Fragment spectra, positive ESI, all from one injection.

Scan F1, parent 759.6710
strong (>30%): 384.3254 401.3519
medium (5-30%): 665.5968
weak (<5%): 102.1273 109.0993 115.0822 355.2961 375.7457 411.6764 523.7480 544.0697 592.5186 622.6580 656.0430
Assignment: Candidate ion formulas, none certain: C44H92N2O5P+ (72% of fragment height). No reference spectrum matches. Retention 33.9 min.

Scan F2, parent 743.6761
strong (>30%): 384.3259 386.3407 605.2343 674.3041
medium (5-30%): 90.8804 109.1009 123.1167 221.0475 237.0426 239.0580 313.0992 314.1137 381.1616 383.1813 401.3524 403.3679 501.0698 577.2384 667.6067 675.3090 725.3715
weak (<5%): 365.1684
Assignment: Fragments with one fitting formula: 123.1167 C9H15+, 109.1009 C8H13+. No formula scored well. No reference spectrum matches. Retention 34.0 min.

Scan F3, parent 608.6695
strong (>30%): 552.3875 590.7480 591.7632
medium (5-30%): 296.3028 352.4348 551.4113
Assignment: Reads as inorganic or metal-containing ion. A better scan would help confirm this. Retention 33.9 min.

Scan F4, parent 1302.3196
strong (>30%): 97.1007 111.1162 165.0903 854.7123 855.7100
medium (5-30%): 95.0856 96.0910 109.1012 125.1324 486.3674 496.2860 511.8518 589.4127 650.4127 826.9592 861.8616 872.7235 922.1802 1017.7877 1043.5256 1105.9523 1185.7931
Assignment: Fragments with one fitting formula: 125.1324 C9H17+, 111.1162 C8H15+, 109.1012 C8H13+, 97.1007 C7H13+, 95.0856 C7H11+. No formula scored well. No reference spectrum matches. Retention 34.0 min.

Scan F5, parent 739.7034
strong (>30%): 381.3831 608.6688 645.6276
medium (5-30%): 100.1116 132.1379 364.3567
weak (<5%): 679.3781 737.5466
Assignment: Candidate ion formulas, none certain: C49H91N2O2+ (79% of fragment height). Under C49H91N2O2+: peaks explained: 645.6276 C42H81N2O2+, 608.6688 C41H86NO+, 381.3831 C24H49N2O+, 364.3567 C24H46NO+, 132.1379 C7H18NO+, 100.1116 C6H14N+. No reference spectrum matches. Retention 33.8 min.

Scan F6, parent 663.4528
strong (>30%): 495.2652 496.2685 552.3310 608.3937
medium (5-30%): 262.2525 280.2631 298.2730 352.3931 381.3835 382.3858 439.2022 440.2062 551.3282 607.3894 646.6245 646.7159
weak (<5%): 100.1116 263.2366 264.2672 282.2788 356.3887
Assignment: Composition C42H64O4P+; not identified further. Retention 34.0 min.

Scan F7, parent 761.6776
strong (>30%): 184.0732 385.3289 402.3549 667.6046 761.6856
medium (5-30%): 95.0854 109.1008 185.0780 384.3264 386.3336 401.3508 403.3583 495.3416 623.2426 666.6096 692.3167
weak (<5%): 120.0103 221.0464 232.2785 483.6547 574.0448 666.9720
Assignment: Fragments with one fitting formula: 109.1008 C8H13+, 95.0854 C7H11+. No formula scored well. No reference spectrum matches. Retention 33.9 min.

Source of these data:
Source given for the study: soil microbial community
Instrument: LTQ Orbitrap Velos Pro
Treatment: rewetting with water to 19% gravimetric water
Time: 180 min after wet-up
Method: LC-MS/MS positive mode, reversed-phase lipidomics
Material: arid grassland soil
Data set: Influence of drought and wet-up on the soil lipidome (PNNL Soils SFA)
Keywords: soil lipidomics, drought, wet-up
